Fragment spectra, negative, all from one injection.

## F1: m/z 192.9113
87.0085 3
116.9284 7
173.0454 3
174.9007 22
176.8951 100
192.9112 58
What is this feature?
Reads as inorganic or metal-containing ion. Eluted at 8 s. Energy setting: 30.

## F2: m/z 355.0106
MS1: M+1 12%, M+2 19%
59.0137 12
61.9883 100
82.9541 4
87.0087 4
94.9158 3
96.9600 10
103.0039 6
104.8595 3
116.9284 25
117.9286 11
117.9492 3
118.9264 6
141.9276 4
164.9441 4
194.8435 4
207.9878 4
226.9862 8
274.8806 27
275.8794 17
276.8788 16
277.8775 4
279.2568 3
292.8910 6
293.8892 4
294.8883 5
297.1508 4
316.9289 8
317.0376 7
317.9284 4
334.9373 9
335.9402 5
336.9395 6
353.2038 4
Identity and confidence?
Reads as inorganic or metal-containing ion. Eluted at 22 s. Energy setting: 30.

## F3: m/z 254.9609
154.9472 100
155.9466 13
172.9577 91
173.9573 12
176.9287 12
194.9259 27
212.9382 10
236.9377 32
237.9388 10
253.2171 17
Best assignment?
Reads as inorganic or metal-containing ion. The spectrum may be mixed. Eluted at 493 s. Energy setting: 30.

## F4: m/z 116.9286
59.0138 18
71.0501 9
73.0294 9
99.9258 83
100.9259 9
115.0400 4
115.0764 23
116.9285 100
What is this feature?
No confident formula. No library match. The spectrum may be mixed. Eluted at 715 s. Energy setting: 30.

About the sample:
Source: Homo sapiens
Mass spectrometer: Thermo Q Exactive Orbitrap
Preparation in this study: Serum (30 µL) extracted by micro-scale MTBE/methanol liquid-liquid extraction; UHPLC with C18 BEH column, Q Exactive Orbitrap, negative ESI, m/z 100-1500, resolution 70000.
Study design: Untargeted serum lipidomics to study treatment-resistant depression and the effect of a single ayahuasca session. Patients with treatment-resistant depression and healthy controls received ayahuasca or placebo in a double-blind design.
Treatment: placebo
Clinical group: treatment-resistant depression
Material: blood serum
Run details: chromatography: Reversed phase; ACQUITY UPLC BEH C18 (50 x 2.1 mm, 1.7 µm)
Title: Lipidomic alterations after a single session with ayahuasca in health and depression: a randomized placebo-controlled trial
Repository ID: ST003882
